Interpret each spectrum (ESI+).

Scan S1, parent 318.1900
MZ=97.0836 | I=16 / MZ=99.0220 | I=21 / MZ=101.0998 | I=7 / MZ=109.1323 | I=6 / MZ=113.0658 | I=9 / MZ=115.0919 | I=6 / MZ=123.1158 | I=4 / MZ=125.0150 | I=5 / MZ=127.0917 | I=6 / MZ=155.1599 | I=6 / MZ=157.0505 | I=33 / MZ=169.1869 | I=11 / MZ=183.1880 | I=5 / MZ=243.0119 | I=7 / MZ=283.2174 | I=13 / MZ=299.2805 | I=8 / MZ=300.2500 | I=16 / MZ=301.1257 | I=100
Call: Ion formula C15H28NO6+; adduct and structure open. A better scan would help confirm this. Some main peaks are unassigned, so the spectrum may be mixed. It comes off at 5.0 min.

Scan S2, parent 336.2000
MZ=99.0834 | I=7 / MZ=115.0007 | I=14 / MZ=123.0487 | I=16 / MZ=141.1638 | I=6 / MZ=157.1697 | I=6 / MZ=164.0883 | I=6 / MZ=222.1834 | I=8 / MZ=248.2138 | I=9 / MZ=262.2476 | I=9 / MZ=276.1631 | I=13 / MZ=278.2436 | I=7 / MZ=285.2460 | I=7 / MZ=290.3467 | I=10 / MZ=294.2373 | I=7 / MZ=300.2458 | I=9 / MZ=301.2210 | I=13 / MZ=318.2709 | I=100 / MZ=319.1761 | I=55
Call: Fragments with one fitting formula: 157.1697 C9H21N2+, 141.1638 C10H21+. It comes off at 4.0 min.

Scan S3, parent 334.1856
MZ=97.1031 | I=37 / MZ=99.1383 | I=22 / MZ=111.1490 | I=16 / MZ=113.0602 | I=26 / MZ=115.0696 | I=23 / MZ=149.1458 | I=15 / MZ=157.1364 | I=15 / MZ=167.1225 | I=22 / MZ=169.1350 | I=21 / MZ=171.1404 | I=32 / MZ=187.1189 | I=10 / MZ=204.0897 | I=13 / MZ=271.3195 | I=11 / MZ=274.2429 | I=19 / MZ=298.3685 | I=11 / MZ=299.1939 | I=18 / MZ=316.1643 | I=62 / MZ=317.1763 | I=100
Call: Ion formula C15H28NO7+; adduct and structure open. A better scan would help confirm this. Some main peaks are unassigned, so the spectrum may be mixed. It comes off at 4.5 min.

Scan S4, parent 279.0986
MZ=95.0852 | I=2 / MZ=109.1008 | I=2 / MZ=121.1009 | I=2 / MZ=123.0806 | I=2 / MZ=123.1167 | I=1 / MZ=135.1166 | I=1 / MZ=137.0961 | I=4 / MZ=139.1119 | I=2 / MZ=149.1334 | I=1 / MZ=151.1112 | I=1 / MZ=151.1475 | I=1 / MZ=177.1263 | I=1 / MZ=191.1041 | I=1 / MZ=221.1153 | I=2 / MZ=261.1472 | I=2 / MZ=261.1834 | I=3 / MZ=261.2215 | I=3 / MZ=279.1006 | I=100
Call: Fragments with one fitting formula: 151.1112 C10H15O+, 139.1119 C9H15O+, 137.0961 C9H13O+, 135.1166 C10H15+, 123.1167 C9H15+, 123.0806 C8H11O+, 121.1009 C9H13+, 109.1008 C8H13+, 95.0852 C7H11+. It comes off at 4.4 min.

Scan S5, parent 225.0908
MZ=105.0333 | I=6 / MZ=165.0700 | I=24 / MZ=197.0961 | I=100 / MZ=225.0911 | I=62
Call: Tentatively methyl 2-hydroxy-2,2-diphenylacetate, COC(=O)C(O)(c1ccccc1)c1ccccc1 (C15H14O3, [M+H-H2O]+). It comes off at 4.3 min.
Peak formulas, by exact mass: 105.0333 C7H5O+ (loss of C8H8O); 165.0700 C13H9+ (loss of C2H4O2); 197.0961 C14H13O+ (loss of CO); 225.0911 precursor
Ranked candidates for C15H14O3 [M+H-H2O]+: methyl 2-hydroxy-2,2-diphenylacetate, COC(=O)C(O)(c1ccccc1)c1ccccc1 (0.69); not listed (0.31)

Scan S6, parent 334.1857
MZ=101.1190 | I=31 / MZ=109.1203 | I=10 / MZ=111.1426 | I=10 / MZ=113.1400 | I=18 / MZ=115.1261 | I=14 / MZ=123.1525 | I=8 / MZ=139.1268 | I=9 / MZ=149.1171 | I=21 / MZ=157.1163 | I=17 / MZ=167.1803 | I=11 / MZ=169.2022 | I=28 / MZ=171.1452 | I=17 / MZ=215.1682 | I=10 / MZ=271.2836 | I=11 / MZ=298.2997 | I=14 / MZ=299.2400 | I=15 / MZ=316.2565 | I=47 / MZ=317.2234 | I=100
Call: Ion formula C15H28NO7+; adduct and structure open. A better scan would help confirm this. Some main peaks are unassigned, so the spectrum may be mixed. It comes off at 4.1 min.

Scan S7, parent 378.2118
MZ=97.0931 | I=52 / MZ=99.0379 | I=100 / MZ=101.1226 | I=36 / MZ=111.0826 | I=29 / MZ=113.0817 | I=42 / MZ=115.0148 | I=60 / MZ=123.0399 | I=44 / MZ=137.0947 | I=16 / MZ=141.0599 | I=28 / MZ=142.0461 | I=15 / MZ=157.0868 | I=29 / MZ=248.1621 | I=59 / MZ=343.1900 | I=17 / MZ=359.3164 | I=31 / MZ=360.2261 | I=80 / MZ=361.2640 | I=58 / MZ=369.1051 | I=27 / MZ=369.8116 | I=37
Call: Fragments with one fitting formula: 113.0817 C4H9N4+. It comes off at 4.7 min.

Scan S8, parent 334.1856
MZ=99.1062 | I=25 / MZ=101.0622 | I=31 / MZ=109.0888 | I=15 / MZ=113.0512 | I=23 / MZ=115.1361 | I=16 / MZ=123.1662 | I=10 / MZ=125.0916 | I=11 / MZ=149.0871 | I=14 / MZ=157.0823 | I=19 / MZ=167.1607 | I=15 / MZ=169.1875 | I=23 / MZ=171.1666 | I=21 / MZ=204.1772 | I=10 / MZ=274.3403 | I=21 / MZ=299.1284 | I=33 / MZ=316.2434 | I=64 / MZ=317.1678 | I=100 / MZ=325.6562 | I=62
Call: Ion formula C15H28NO7+; adduct and structure open. A better scan would help confirm this. Some main peaks are unassigned, so the spectrum may be mixed. It comes off at 5.1 min.

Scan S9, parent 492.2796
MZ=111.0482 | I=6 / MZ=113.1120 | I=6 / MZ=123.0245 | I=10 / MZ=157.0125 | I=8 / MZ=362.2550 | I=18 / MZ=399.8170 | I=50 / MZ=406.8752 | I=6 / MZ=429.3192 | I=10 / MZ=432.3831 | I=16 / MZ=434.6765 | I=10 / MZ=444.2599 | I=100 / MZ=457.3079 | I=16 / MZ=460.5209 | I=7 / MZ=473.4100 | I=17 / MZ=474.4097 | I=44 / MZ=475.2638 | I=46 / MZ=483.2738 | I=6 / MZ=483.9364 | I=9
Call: Ion formula C23H42NO10+; adduct and structure open. A better scan would help confirm this. It comes off at 4.0 min.

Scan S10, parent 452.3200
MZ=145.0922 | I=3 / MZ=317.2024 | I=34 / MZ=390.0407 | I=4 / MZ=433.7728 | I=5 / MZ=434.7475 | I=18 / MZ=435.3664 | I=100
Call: Ion formula C22H46NO8+; adduct and structure open. A better scan would help confirm this. Some main peaks are unassigned, so the spectrum may be mixed. It comes off at 5.1 min.

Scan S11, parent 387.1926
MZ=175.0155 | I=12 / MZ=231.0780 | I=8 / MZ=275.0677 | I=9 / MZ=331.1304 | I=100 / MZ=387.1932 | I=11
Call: Neutral losses: C4H8 to 331.1304. Candidate ion formulas, none certain: C19H32O6P+ 0.59; C24H28NaO3+ 0.08. If right, neutral C19H31O6P, [M+H]+. If C19H32O6P+: peaks explained: 331.1304 C15H24O6P+, 275.0677 C11H16O6P+, 231.0780 C10H16O4P+, 175.0155 C6H8O4P+. It comes off at 4.1 min.

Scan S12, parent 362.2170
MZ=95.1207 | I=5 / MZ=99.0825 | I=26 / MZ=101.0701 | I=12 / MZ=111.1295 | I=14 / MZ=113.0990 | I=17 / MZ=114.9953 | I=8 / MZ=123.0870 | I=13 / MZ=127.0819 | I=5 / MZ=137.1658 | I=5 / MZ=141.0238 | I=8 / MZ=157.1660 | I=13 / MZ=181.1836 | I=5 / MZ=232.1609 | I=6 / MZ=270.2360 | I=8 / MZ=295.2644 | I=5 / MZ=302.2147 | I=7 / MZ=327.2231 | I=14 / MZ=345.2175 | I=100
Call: Ion formula C17H32NO7+; adduct and structure open. A better scan would help confirm this. It comes off at 4.7 min.

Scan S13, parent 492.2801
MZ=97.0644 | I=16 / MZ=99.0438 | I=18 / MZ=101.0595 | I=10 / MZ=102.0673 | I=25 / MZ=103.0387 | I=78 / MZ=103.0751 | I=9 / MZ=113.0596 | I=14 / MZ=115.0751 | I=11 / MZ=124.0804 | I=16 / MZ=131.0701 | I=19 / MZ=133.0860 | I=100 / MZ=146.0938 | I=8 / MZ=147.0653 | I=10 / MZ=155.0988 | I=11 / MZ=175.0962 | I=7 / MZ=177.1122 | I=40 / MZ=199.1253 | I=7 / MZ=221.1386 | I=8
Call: Ion formula C23H42NO10+; adduct and structure open. A better scan would help confirm this. It comes off at 4.7 min.
Peak formulas, by exact mass: 97.0644 C6H9O+; 99.0438 C5H7O2+; 101.0595 C5H9O2+; 103.0387 C4H7O3+; 103.0751 C5H11O2+; 113.0596 C6H9O2+; 115.0751 C6H11O2+; 131.0701 C6H11O3+; 133.0860 C6H13O3+; 147.0653 C6H11O4+; 175.0962 C8H15O4+; 177.1122 C8H17O4+; 221.1386 C10H21O5+

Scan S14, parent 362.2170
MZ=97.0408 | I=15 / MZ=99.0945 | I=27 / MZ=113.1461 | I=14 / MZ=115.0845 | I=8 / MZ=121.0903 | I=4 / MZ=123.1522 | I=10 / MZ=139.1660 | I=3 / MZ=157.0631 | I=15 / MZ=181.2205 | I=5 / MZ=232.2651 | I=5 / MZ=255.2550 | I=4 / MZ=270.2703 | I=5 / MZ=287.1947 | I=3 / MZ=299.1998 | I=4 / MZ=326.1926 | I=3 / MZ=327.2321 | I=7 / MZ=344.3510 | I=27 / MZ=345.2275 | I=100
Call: Ion formula C17H32NO7+; adduct and structure open. A better scan would help confirm this. Some main peaks are unassigned, so the spectrum may be mixed. It comes off at 4.2 min.

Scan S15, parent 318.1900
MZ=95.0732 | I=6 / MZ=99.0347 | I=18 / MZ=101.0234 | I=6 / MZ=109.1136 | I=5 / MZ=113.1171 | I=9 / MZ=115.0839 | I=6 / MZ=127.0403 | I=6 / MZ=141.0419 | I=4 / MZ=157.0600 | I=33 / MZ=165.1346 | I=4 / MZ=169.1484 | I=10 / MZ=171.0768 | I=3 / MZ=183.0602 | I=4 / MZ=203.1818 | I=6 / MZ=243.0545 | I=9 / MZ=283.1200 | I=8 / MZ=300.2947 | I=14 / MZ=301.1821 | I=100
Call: Ion formula C15H28NO6+; adduct and structure open. A better scan would help confirm this. Some main peaks are unassigned, so the spectrum may be mixed. It comes off at 4.4 min.

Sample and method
Organism: Homo sapiens
Instrument: LTQ Velos ETD
Material: blood plasma
Method: LC-MS/MS lipidomics, positive mode
Study: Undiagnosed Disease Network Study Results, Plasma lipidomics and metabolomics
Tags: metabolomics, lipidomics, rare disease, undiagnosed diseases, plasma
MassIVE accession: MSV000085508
